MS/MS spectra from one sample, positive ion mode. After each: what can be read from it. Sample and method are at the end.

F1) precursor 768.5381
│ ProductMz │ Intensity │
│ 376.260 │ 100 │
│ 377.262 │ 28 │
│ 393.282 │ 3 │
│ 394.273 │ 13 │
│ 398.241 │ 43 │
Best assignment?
Tentatively CC(C)(C)C(=O)Nc1cc(NC(=O)C(C)(C)C)cc(NC(=O)C(C)(C)C)c1 (C21H33N3O3, [2M+NH4]+). This ion alone may not settle the call. (p = 0.59). Observed at 4.5 min.
Peak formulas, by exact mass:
376.260 = C21H34N3O3+
394.273 = C22H32N7+
398.241 = C18H32N5O5+

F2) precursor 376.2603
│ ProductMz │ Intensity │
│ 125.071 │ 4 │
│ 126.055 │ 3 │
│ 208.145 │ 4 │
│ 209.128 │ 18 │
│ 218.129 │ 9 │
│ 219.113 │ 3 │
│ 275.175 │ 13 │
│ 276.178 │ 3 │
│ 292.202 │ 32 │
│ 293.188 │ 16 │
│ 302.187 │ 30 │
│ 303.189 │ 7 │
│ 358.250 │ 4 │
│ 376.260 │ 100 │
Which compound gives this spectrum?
Ion formula C21H34N3O3+; adduct and structure open. Likely class: Benzene and substituted derivatives. (p = 0.94). Observed at 4.5 min.
Peak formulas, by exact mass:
125.071 = C6H9N2O+
126.055 = C6H8NO2+
208.145 = C11H18N3O+
209.128 = C11H17N2O2+
218.129 = C12H16N3O+
219.113 = C12H15N2O2+
293.188 = C16H25N2O3+ loss of C5H9N
302.187 = C17H24N3O2+ loss of C4H10O
358.250 = C21H32N3O2+ loss of H2O
376.260 = C21H34N3O3+ precursor

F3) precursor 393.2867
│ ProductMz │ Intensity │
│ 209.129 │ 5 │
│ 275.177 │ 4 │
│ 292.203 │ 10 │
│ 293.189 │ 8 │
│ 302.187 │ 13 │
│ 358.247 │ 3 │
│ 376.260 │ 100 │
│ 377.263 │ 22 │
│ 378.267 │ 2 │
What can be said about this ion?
Tentatively CC(C)(C)C(=O)Nc1cc(NC(=O)C(C)(C)C)cc(NC(=O)C(C)(C)C)c1 (C21H33N3O3, [M+NH4]+). Likely class: Benzene and substituted derivatives. (p = 0.67). Observed at 4.6 min.
Chance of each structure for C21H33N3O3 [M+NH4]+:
CC(C)(C)C(=O)Nc1cc(NC(=O)C(C)(C)C)cc(NC(=O)C(C)(C)C)c1 (67%)
N-[3,5-bis(2-methylbutanoylamino)phenyl]-2-methylbutanamide, CCC(C)C(=O)Nc1cc(NC(=O)C(C)CC)cc(NC(=O)C(C)CC)c1 (5%)
not listed (28%)
Peak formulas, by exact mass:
209.129 = C11H17N2O2+
292.203 = C16H26N3O2+
376.260 = C21H34N3O3+ loss of NH3

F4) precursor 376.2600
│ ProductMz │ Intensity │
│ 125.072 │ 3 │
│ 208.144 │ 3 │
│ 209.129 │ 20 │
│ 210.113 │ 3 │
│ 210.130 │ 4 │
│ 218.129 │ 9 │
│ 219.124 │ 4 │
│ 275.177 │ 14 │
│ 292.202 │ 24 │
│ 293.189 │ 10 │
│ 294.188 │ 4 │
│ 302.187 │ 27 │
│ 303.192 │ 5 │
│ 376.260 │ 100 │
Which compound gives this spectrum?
Likely CC(C)(C)C(=O)Nc1cc(NC(=O)C(C)(C)C)cc(NC(=O)C(C)(C)C)c1 (C21H33N3O3, [M+H]+). Likely class: Benzene and substituted derivatives. (p = 0.70). Observed at 4.6 min.
Chance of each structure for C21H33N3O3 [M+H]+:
CC(C)(C)C(=O)Nc1cc(NC(=O)C(C)(C)C)cc(NC(=O)C(C)(C)C)c1 (70%)
not listed (30%)
Peak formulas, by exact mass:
209.129 = C11H17N2O2+
210.113 = C11H16NO3+
218.129 = C12H16N3O+
275.177 = C16H23N2O2+ (*c1cc(NC(=O)C(C)(C)C)cc(NC(=O)C(C)(C)C)c1)
293.189 = C19H23N3+•
302.187 = C17H24N3O2+ loss of C4H10O
376.260 = C21H34N3O3+ precursor

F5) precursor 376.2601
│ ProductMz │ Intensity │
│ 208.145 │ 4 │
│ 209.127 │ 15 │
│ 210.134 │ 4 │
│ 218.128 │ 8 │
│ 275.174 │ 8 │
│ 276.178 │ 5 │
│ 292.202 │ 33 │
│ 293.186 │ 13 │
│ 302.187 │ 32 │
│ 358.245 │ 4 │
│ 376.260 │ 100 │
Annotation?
Ion formula C21H34N3O3+; adduct and structure open. Observed at 4.6 min.

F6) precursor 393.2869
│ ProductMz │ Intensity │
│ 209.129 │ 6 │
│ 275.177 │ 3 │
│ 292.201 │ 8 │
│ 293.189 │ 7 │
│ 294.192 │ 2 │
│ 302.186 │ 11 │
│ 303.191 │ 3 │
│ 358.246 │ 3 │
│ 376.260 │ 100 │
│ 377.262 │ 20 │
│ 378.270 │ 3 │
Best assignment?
Tentatively CC(C)(C)C(=O)Nc1cc(NC(=O)C(C)(C)C)cc(NC(=O)C(C)(C)C)c1 (C21H33N3O3, [M+NH4]+). Likely class: Benzene and substituted derivatives. (p = 0.67). Observed at 4.6 min.
Chance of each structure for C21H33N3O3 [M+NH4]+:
CC(C)(C)C(=O)Nc1cc(NC(=O)C(C)(C)C)cc(NC(=O)C(C)(C)C)c1 (67%)
N-[3,5-bis(2-methylbutanoylamino)phenyl]-2-methylbutanamide, CCC(C)C(=O)Nc1cc(NC(=O)C(C)CC)cc(NC(=O)C(C)CC)c1 (5%)
not listed (28%)
Peak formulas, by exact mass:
209.129 = C11H17N2O2+
376.260 = C21H34N3O3+ loss of NH3

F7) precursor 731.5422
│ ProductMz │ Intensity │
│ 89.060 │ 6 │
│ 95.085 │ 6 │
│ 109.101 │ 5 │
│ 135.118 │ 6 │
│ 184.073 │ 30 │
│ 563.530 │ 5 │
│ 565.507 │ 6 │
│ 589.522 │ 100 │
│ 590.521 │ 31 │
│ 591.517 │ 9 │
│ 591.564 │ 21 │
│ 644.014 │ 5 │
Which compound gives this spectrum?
Tentative composition C40H77NO8P+. Likely class: Glycerophospholipids. The selected precursor is its M+1 isotope peak. (p = 0.86). Observed at 5.5 min.

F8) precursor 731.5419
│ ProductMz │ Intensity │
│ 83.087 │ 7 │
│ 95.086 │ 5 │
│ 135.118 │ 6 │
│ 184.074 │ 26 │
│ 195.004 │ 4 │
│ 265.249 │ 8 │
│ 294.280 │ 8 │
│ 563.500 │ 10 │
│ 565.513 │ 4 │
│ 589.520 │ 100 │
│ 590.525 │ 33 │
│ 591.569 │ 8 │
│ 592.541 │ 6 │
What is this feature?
Tentative composition C40H77NO8P+. The selected precursor is its M+1 isotope peak. (p = 0.89). Observed at 5.7 min.

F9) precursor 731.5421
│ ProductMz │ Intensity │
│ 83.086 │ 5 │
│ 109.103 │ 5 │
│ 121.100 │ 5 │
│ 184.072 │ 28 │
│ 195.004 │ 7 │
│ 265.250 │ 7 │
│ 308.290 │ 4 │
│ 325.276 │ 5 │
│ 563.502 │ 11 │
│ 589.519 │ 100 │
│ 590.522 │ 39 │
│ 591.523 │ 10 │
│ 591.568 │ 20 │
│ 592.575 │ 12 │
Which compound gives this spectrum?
Ion formula C40H77NO8P+; adduct and structure open. The selected precursor is its M+1 isotope peak. Observed at 5.8 min.

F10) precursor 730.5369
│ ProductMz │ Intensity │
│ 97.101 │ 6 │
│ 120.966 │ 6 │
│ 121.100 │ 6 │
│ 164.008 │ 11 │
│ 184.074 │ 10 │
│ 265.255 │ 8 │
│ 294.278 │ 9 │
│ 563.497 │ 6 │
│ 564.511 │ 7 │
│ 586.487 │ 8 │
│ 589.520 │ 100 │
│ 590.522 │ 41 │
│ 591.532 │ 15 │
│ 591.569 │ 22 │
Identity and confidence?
Ion formula C40H77NO8P+; adduct and structure open. Likely class: Glycerophospholipids. This scan alone may not settle the call. (p = 0.97). Observed at 6.0 min.
Peak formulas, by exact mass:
97.101 = C7H13+
184.074 = C5H15NO4P+
589.520 = C38H69O4+

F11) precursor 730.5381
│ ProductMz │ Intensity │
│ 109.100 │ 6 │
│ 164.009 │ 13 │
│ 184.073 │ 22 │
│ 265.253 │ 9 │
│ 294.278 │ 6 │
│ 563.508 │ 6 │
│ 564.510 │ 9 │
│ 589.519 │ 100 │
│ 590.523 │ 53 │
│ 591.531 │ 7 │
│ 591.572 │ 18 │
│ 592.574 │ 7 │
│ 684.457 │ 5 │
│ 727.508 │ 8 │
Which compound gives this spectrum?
Ion formula C40H77NO8P+; adduct and structure open. Observed at 6.2 min.

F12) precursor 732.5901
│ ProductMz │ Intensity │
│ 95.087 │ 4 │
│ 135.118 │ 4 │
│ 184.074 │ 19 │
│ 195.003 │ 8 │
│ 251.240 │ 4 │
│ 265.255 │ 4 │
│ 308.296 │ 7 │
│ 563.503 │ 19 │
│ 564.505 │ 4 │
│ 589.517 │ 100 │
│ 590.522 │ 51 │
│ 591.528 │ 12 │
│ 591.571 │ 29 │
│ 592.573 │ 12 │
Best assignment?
Tentative composition C41H83NO7P+. Observed at 6.7 min.

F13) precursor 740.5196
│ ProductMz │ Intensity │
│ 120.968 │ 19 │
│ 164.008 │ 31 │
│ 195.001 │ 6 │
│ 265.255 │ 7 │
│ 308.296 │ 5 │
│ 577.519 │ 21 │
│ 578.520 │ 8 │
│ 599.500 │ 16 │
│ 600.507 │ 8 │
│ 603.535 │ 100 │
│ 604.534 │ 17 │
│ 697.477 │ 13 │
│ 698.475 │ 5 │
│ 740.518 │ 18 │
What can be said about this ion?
Likely the lipid PE 34:1 (C39H76NO8P, [M+Na]+). This ion alone may not settle the call. (p = 0.82). Observed at 6.7 min.
Peak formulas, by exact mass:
164.008 = C2H8NNaO4P+
308.296 = C20H38NO+
603.535 = C37H72NaO4+
698.475 = C36H70NNaO8P+ loss of C3H6
740.518 = C39H76NNaO8P+ precursor

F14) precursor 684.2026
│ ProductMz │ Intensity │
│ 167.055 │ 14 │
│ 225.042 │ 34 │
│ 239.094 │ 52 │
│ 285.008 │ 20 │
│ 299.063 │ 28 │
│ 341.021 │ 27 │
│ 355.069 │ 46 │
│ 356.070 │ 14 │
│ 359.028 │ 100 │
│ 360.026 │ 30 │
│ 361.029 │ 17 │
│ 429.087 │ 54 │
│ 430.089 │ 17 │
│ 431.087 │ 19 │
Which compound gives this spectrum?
Reads as siloxane background ion. (p = 0.95). Observed at 6.7 min.

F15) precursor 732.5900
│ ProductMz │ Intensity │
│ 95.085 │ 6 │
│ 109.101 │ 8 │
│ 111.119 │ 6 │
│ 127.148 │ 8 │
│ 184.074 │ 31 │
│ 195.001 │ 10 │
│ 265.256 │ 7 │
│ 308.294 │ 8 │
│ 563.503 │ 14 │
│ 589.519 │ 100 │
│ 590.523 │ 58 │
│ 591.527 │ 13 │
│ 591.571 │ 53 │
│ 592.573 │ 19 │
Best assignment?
Tentative composition C41H83NO7P+. Observed at 6.8 min.

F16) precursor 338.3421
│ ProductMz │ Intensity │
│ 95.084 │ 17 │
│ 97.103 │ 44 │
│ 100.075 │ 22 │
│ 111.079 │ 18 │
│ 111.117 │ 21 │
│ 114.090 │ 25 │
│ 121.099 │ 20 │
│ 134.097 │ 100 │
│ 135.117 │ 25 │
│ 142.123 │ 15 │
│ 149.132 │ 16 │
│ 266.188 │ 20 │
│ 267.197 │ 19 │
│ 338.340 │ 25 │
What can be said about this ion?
Ion formula C22H44NO+; adduct and structure open. This scan alone may not settle the call. Observed at 6.8 min.

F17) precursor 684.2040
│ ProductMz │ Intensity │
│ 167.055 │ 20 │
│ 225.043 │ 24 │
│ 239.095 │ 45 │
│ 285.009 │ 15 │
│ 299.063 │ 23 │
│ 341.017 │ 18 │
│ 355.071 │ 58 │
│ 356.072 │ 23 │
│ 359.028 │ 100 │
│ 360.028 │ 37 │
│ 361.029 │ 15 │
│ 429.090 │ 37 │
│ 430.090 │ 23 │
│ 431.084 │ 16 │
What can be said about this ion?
Reads as siloxane background ion. (p = 0.95). Observed at 6.8 min.

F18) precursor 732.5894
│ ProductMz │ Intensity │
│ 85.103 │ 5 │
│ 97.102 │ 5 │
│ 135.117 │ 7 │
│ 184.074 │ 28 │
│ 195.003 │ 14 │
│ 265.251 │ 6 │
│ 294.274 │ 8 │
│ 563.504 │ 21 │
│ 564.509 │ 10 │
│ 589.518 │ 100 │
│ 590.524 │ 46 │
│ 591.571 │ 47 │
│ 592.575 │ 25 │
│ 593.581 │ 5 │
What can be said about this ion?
Tentative composition C41H83NO7P+. Observed at 6.8 min.

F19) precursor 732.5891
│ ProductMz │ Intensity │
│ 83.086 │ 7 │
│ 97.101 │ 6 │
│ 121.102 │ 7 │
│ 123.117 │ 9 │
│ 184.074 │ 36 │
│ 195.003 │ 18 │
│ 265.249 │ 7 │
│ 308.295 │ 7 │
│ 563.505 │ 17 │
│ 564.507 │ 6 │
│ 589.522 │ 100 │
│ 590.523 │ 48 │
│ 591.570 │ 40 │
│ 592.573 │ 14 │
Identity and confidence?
Tentative composition C41H83NO7P+. (p = 0.65). Observed at 6.8 min.
Peak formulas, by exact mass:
83.086 = C6H11+
97.101 = C7H13+
121.102 = C9H13+
123.117 = C9H15+
184.074 = C5H15NO4P+
308.295 = C20H38NO+
563.505 = C36H67O4+
589.522 = C38H69O4+

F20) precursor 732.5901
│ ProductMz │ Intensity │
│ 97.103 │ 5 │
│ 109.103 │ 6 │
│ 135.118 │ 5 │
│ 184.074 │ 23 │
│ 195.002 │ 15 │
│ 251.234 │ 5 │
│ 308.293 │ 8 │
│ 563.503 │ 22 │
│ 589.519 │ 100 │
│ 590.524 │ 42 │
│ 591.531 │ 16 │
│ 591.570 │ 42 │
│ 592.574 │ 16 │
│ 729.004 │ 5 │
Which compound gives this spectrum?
Tentative composition C41H83NO7P+. (p = 0.65). Observed at 6.8 min.
Peak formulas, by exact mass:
184.074 = C5H15NO4P+
589.519 = C38H69O4+

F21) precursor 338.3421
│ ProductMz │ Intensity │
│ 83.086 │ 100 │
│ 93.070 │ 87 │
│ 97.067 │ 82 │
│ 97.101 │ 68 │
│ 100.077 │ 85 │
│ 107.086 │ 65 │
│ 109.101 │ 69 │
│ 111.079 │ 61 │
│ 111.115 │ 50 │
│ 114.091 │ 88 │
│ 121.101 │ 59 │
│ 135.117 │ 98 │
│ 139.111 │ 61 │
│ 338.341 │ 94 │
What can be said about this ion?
C22H44NO+; most likely C22H43NO as [M+H]+. No structure assigned. This scan alone may not settle the call. (p = 0.86). Observed at 7.3 min.
Peak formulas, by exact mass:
83.086 = C6H11+
93.070 = C7H9+
97.101 = C7H13+
107.086 = C8H11+
109.101 = C8H13+
114.091 = C6H12NO+
121.101 = C9H13+
135.117 = C10H15+
338.341 = C22H44NO+ precursor

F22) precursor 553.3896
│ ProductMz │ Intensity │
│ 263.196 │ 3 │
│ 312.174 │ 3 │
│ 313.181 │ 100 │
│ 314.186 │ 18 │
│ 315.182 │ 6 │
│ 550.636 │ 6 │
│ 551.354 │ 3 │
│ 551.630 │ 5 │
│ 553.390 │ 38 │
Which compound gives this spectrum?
C30H58NaO5S+; most likely C30H58O5S as [M+Na]+. No structure assigned. (p = 0.71). Observed at 7.5 min.
Chance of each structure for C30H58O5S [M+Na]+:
Didodecyl 3,3'-sulphinylbispropionate, CCCCCCCCCCCCOC(=O)CC[S+]([O-])CCC(=O)OCCCCCCCCCCCC (37%)
not listed (63%)
Peak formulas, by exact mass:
313.181 = C15H30NaO3S+
553.390 = C30H58NaO5S+ precursor

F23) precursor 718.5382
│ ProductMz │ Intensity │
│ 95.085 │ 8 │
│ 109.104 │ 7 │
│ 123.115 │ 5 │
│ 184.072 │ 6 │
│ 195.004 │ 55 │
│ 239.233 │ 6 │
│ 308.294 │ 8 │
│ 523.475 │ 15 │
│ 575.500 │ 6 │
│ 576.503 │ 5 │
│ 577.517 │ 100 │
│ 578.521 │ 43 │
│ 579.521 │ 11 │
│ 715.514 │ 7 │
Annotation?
Ion formula C39H77NO8P+; adduct and structure open. This scan alone may not settle the call. Observed at 7.6 min.

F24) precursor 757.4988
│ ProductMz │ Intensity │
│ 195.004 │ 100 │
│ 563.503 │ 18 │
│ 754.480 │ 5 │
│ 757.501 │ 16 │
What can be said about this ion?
Tentative composition C39H75NaO10P+. (p = 0.67). Observed at 8.1 min.
Peak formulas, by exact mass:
195.004 = C3H9NaO6P+
563.503 = C34H68NaO4+
757.501 = C39H75NaO10P+ precursor

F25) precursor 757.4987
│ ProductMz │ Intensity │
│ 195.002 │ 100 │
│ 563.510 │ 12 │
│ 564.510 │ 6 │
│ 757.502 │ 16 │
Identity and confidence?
Ion formula C39H75NaO10P+; adduct and structure open. This scan alone may not settle the call. Observed at 9.0 min.

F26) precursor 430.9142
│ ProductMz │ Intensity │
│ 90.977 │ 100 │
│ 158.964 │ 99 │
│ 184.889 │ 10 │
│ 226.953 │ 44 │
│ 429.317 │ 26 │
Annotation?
Probably not a sample metabolite as such: salt cluster ion, C6H6O12Na7+. (p = 0.84). Observed at 9.2 min.

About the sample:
Organism: Escherichia coli
Mass spectrometer: impact HD
Study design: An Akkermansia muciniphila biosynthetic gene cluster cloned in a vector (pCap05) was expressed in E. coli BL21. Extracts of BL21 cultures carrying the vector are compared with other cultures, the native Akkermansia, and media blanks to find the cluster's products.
Extract: methanol-water (4:1)
Dataset: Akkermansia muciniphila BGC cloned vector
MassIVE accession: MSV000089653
